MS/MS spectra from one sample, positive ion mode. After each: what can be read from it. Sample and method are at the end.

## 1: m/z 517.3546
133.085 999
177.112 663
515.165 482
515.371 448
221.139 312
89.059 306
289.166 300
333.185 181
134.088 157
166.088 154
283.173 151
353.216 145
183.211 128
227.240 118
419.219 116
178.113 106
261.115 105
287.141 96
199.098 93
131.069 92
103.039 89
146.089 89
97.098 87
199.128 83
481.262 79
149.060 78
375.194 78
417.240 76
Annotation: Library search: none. Formula: undetermined. Low-mass fragments fit 103.039 C4H7O3+, 89.059 C4H9O2+. Commonly read as 89.059 (polyethylene glycol unit), though other structures fit. Retention 7.4 min.

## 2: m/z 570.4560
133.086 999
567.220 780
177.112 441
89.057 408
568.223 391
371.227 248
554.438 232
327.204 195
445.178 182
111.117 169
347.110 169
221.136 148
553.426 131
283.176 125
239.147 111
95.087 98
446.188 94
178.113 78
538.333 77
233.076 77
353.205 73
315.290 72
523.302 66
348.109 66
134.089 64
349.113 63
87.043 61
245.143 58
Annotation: Best ion formula, uncertain: C29H64NO9+. This scan alone may not settle the call. Retention 7.4 min.

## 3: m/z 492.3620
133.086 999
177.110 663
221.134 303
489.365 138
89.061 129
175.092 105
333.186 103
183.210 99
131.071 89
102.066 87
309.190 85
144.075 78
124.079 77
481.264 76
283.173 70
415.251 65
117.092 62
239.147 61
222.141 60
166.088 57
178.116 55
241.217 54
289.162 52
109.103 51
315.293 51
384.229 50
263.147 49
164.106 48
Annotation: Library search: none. Formula: undetermined. Low-mass fragments fit 133.086 C6H13O3+, 131.071 C6H11O3+. Commonly read as 133.086 (polyethylene glycol unit), though other structures fit. Retention 7.4 min.

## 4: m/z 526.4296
149.059 999 C9H9O2+
105.033 243 C7H5O+
133.085 216
150.062 150
221.137 107
89.061 93
177.112 89
327.205 78
407.145 74
509.404 74 C27H57O8+
111.119 64
494.314 50
315.288 46
117.089 44
175.073 36
193.089 35
233.073 34
178.114 32
240.151 30
403.208 30
163.077 29
177.081 29
195.122 29
151.074 28
106.028 27
151.093 25
385.203 25
494.808 24
Annotation: Best ion formula, uncertain: C27H60NO8+. This scan alone may not settle the call. Retention 7.4 min.
Ranked candidates for C27H56O8 [M+NH4]+: 0.07 CCCCCCCCCCCCCOCCOCCOCCOCCOCCOCCOCCO; 0.03 CC(C)CCCCCCCCCCOCCOCCOCCOCCOCCOCCOCCO; 0.90 none of these

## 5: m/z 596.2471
149.060 999 C9H9O2+
163.075 995 C10H11O2+
105.033 309 C7H5O+
193.087 118 C14H11N+•
150.064 112
164.078 108
399.144 50 C22H23O7+
133.084 42
177.109 31
381.091 28
593.379 24
194.089 20
Annotation: Ion C32H38NO10+, likely [M+NH4]+ of C32H34O10; structure open. Retention 7.5 min.

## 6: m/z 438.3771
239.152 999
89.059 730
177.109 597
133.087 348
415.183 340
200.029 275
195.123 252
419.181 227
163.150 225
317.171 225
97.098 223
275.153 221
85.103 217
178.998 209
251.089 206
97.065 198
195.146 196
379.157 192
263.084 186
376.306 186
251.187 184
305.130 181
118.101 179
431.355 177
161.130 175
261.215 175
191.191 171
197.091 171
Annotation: Best ion formula, uncertain: C23H52NO6+. This scan alone may not settle the call. Some main peaks are unassigned, so the spectrum may be mixed. Retention 7.5 min.

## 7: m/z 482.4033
133.086 999
89.059 475
283.174 402 C12H27O7+
177.113 265
465.377 213 C25H53O7+
239.147 194 C10H23O6+
117.088 97
111.117 91 C8H15+
195.125 77
284.172 65
134.092 64
85.103 63
107.068 62
151.097 56 C6H15O4+
125.134 54
77.039 45 C6H5+
227.233 42
103.036 42
421.364 40
415.263 40
87.042 39
225.066 38
397.265 37
221.138 37
263.090 37
290.715 36
227.093 35
475.112 34
Annotation: Ion C25H56NO7+, likely [M+NH4]+ of C25H52O7; structure open. Class: Organooxygen compounds. Retention 7.5 min.
Ranked candidates for C25H52O7 [M+NH4]+: 0.50 CCCCCCCCCCCCCOCCOCCOCCOCCOCCOCCO; 0.50 none of these

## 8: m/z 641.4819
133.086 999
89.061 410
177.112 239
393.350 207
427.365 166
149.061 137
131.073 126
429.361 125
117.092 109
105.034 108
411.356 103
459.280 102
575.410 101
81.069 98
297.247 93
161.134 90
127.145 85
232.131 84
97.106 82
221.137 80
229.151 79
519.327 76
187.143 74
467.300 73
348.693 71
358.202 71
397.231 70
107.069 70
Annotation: Ion C33H69O11+, likely [M+H]+ of C33H68O11; structure open. Retention 7.6 min.

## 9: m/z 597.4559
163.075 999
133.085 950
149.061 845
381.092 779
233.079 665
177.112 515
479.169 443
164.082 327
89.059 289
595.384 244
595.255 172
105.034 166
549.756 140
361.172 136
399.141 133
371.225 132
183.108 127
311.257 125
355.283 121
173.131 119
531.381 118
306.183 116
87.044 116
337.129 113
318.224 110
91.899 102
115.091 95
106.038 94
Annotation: Best ion formula, uncertain: C31H65O10+. This scan alone may not settle the call. Retention 7.6 min.

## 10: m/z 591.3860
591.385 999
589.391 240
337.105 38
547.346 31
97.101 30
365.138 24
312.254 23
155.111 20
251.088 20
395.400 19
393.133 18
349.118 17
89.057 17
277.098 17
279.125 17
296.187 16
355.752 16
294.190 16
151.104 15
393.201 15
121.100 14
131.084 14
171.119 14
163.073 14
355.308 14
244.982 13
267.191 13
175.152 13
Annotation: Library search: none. Formula: undetermined. Low-mass fragments fit 121.100 C9H13+, 97.101 C7H13+. Retention 7.6 min.

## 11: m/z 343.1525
105.033 999 C7H5O+
163.074 107 C10H11O2+
106.039 94
160.041 60
233.071 59
327.077 56
152.058 54
159.000 51
229.176 51
211.056 49
99.081 49 C6H11O+
221.131 48 C17H17+
323.262 48
286.143 45
195.142 44
278.110 42
240.241 39
123.081 38
288.155 38
341.264 38
177.085 36
281.090 33
303.207 32
Annotation: [M+H]+ of C20H22O5; a weak lead is Di(propylene glycol) dibenzoate, CC(COCC(C)OC(=O)c1ccccc1)OC(=O)c1ccccc1 or something close to it. Retention 7.7 min.
Ranked candidates for C20H22O5 [M+H]+: 0.38 Di(propylene glycol) dibenzoate, CC(COCC(C)OC(=O)c1ccccc1)OC(=O)c1ccccc1; 0.09 2-(2-benzoyloxypropoxy)propyl benzoate, CC(COC(=O)c1ccccc1)OCC(C)OC(=O)c1ccccc1; 0.03 2-(1-benzoyloxypropan-2-yloxy)propyl benzoate, CC(COC(=O)c1ccccc1)OC(C)COC(=O)c1ccccc1; 0.03 3-(3-benzoyloxypropoxy)propyl benzoate, O=C(OCCCOCCCOC(=O)c1ccccc1)c1ccccc1; 0.47 none of these

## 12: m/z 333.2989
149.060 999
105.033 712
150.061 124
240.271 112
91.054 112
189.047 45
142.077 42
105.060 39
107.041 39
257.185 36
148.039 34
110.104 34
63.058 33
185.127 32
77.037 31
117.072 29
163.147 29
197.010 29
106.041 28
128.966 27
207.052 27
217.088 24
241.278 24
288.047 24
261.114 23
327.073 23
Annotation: Best ion formula, uncertain: C19H41O4+. This scan alone may not settle the call. Retention 7.7 min.

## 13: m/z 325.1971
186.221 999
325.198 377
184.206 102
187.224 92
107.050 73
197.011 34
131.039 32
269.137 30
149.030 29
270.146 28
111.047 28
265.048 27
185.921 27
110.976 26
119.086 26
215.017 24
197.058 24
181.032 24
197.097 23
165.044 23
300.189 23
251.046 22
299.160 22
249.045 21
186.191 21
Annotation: Composition C16H30NaO5+; not identified further. This ion alone may not settle the call. Some main peaks are unassigned, so the spectrum may be mixed. Retention 7.7 min.

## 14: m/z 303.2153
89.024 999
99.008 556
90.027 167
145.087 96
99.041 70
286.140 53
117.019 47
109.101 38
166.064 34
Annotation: Best ion formula, uncertain: C16H31O5+. This ion alone may not settle the call. Retention 7.7 min.

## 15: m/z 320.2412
89.023 999 C3H5O3+
167.058 203
165.008 169
99.009 150
145.088 126 C10H11N+•
110.973 84
117.022 82
155.069 81
165.041 68
283.069 56
127.077 53
131.040 48
265.059 47
146.994 43
103.030 39
88.983 39
172.975 38
89.062 38
105.030 36
155.097 36
221.078 33
128.983 33
302.223 33
190.991 32
265.035 32
247.043 31
166.988 29
90.025 29
Annotation: Best ion formula, uncertain: C16H34NO5+. This scan alone may not settle the call. Retention 7.8 min.

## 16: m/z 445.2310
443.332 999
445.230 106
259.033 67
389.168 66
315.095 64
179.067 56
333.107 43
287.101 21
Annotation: Best ion formula, uncertain: C20H39NaO7P+. Some main peaks are unassigned, so the spectrum may be mixed. Retention 7.8 min.

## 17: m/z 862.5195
445.231 999 C21H35NO9+•
423.249 652 C20H40O7P+
237.052 145 C8H14O6P+
367.187 140 C16H32O7P+
293.114 117 C12H22O6P+
180.989 115 C4H6O6P+
349.177 89 C16H30O6P+
424.253 88
311.125 72 C12H24O7P+
199.002 43
446.235 29
368.191 29
389.167 26
350.180 25
Annotation: [2M+NH4]+ of C20H39O7P; best candidate, uncertain: dibutyl 2-dibutoxyphosphorylbutanedioate, CCCCOC(=O)CC(C(=O)OCCCC)P(=O)(OCCCC)OCCCC. This ion alone may not settle the call. Retention 7.8 min.

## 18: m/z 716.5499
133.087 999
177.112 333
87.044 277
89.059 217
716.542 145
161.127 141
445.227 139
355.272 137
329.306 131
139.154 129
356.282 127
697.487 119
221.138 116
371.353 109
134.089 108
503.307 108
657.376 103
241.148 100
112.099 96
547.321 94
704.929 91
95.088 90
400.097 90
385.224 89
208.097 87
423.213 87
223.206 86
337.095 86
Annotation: Ion C36H78NO12+, likely [M+NH4]+ of C36H74O12; structure open. Retention 7.8 min.

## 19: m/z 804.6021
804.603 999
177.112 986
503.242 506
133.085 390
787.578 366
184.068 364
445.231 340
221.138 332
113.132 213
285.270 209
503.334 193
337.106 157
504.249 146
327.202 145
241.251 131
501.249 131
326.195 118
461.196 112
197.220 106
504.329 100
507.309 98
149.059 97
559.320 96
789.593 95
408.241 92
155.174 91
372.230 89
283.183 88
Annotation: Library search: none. Formula: undetermined. Neutral losses: NH3 to 787.578. Low-mass fragments fit 113.132 C8H17+. Retention 7.9 min.

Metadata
Organism or sample type: Homo sapiens
MS platform: maXis
Study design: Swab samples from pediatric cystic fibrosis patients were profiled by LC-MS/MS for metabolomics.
Clinical group: pediatric cystic fibrosis
Method: maXis LC-MS/MS
Title: Pediatric CF samples
